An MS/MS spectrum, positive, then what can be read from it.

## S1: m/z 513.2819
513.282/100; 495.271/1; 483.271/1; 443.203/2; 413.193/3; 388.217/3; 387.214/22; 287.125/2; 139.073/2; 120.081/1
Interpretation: C28H42NaO7+; most likely C28H42O7 as [M+Na]+. No structure assigned. This scan alone may not settle the call. Confidence 0.73. RT = 276 s

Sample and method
Organism or sample type: Alternaria
Instrument: Q Exactive
Extract: ethyl acetate
Method: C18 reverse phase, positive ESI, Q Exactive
Time: 3 weeks
Material: fungal culture extract
Dataset: Chemical and Genetic Fungal Diversity
Keywords: LCMS, ALTERNARIA
Repository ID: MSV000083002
